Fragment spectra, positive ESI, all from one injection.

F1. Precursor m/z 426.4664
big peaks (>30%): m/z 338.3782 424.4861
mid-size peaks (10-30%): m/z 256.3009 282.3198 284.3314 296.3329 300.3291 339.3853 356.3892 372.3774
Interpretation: Ion formula probably C28H60NO+. This scan alone may not settle the call. tR 675 s.
Peak formulas, by exact mass: 256.3009 = C17H38N+; 284.3314 = C19H42N+; 296.3329 = C20H42N+; 300.3291 = C19H42NO+; 338.3782 = C23H48N+; 356.3892 = C23H50NO+

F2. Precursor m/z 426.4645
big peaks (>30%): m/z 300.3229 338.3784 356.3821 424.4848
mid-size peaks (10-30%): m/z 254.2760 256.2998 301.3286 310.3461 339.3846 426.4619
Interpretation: Ion formula probably C28H60NO+. This scan alone may not settle the call. Much of the strong signal is not assigned to this ion. tR 680 s.

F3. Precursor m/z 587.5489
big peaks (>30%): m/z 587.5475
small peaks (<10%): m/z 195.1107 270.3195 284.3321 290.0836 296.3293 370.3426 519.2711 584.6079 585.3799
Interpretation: Ion formula probably C36H72N2NaO2+. This ion alone may not settle the call. tR 680 s.

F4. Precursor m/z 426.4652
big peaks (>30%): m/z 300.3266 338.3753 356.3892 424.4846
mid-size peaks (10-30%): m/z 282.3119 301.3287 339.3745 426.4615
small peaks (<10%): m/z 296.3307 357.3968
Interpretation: Ion formula probably C28H60NO+. This scan alone may not settle the call. tR 681 s.

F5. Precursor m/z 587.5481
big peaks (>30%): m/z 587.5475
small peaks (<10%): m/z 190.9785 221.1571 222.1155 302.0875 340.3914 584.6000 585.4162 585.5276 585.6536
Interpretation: Ion formula C36H72N2NaO2+; adduct and structure open. This ion alone may not settle the call. tR 681 s.

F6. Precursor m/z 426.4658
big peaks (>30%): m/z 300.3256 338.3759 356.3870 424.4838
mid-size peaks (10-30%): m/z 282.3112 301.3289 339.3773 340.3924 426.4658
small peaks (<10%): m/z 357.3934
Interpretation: Ion formula probably C28H60NO+. This scan alone may not settle the call. tR 685 s.

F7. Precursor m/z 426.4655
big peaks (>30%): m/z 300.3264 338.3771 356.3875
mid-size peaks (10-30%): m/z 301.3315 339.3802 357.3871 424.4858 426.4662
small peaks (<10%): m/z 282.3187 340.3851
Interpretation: Ion formula probably C28H60NO+. This scan alone may not settle the call. tR 686 s.

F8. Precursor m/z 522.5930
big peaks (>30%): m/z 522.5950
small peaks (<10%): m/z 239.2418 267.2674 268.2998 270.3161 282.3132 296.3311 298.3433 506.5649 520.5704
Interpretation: Tentative formulas, best first: C36H76N+ 0.14. tR 687 s.

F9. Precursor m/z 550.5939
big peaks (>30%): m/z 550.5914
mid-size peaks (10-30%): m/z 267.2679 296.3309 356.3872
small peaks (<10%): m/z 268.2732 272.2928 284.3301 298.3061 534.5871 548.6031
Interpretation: Ion formula probably C37H76NO+. This scan alone may not settle the call. tR 691 s.

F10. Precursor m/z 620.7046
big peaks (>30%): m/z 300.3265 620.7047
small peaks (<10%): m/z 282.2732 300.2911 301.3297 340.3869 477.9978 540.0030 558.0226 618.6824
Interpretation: Reads as inorganic or metal-containing ion. This scan alone may not settle the call. tR 691 s.

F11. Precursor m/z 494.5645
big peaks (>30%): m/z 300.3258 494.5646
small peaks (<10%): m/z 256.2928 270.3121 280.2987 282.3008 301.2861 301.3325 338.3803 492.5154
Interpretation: Ion formula probably C34H72N+. This scan alone may not settle the call. tR 691 s.

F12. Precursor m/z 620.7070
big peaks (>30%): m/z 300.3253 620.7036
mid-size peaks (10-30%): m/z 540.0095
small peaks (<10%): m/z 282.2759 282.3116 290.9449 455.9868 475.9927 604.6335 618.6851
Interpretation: Reads as inorganic or metal-containing ion. This scan alone may not settle the call. tR 692 s.

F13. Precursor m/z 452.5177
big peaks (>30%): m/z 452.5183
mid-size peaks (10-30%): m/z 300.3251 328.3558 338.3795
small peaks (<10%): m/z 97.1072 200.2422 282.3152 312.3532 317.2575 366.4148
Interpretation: Ion formula probably C31H66N+. tR 693 s.

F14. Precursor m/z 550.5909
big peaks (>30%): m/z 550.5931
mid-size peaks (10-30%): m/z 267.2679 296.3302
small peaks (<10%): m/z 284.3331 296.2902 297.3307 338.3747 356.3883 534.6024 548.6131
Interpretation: Ion formula probably C37H76NO+. This scan alone may not settle the call. tR 694 s.

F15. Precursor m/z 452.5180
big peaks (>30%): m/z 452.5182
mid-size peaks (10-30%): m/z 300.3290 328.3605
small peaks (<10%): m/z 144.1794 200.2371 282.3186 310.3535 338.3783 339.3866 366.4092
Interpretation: Ion formula probably C31H66N+. This scan alone may not settle the call. tR 701 s.

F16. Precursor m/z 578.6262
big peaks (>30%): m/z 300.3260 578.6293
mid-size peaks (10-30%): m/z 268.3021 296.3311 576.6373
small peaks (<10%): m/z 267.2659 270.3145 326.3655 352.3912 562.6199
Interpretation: Tentative formulas, best first: C39H80NO+ 0.16. tR 703 s.

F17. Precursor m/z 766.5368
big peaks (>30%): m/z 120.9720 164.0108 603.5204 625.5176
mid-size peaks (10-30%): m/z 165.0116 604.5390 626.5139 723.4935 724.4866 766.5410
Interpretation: Ion formula probably C41H78NNaO8P+. Class: Glycerophospholipids. tR 709 s.
Peak formulas, by exact mass: 625.5176 = C39H70NaO4+; 723.4935 = C39H73NaO8P+; 766.5410 = precursor

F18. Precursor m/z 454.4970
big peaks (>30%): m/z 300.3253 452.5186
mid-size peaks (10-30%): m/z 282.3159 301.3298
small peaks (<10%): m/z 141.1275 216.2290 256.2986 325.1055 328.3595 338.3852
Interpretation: Ion formula probably C30H64NO+. This scan alone may not settle the call. tR 712 s.

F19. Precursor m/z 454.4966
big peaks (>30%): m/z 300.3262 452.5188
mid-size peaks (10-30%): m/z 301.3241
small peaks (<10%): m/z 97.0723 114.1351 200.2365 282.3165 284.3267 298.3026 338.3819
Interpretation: Ion formula probably C30H64NO+. tR 713 s.
Peak formulas, by exact mass: 282.3165 = C19H40N+; 300.3262 = C19H42NO+

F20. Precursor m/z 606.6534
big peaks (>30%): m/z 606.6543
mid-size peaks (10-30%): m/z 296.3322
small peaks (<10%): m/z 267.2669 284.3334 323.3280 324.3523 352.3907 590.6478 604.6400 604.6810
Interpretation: Ion formula probably C41H84NO+. tR 717 s.

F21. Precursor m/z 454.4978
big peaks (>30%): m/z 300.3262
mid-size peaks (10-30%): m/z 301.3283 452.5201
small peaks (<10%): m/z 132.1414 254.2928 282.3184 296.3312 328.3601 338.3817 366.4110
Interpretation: Ion formula probably C30H64NO+. tR 718 s.
Peak formulas, by exact mass: 282.3184 = C19H40N+; 300.3262 = C19H42NO+

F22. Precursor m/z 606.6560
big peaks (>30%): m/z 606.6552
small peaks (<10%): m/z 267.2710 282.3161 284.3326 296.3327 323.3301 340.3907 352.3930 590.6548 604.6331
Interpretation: Tentative formulas, best first: C41H84NO+ 0.54. Assuming C41H84NO+: fragments: 352.3930 C24H50N+, 323.3301 C22H43O+, 296.3327 C20H42N+, 284.3326 C19H42N+, 282.3161 C19H40N+, 267.2710 C18H35O+. tR 719 s.

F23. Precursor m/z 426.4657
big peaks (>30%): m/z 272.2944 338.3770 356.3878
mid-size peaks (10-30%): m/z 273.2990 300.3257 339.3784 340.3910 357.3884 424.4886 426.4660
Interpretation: Ion formula probably C28H60NO+. This scan alone may not settle the call. tR 719 s.
Peak formulas, by exact mass: 272.2944 = C17H38NO+; 300.3257 = C19H42NO+; 356.3878 = C23H50NO+; 426.4660 = precursor

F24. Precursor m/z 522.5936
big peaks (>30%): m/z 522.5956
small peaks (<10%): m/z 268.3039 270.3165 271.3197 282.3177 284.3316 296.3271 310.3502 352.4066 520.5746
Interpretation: Ion formula C36H76N+; adduct and structure open. This scan alone may not settle the call. tR 720 s.

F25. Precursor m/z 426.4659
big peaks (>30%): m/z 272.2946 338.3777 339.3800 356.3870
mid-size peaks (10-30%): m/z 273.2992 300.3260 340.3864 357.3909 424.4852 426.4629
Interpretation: Ion formula probably C28H60NO+. tR 721 s.

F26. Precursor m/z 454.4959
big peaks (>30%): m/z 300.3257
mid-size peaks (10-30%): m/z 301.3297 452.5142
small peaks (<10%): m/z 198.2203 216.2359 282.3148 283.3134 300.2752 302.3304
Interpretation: Ion formula probably C30H64NO+. tR 721 s.
Peak formulas, by exact mass: 300.3257 = C19H42NO+

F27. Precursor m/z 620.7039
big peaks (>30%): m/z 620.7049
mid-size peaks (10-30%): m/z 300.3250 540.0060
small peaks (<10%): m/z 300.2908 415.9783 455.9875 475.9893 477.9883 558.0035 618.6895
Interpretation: Reads as inorganic or metal-containing ion. This scan alone may not settle the call. tR 726 s.

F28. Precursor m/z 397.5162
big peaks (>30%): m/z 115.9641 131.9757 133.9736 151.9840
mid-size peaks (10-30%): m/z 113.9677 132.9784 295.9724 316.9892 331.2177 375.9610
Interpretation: Reads as inorganic or metal-containing ion. tR 769 s.

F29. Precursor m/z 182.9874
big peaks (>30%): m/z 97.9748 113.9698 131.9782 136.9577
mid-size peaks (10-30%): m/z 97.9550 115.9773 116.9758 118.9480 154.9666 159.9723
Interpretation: Reads as inorganic or metal-containing ion. tR 772 s.

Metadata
Source: Trachymyrmex septentrionalis
Mass spectrometer: impact
Treatment: Trichoderma sp. JKS1921
Extract: dichloromethane-methanol 2:1
Material: ant
Project: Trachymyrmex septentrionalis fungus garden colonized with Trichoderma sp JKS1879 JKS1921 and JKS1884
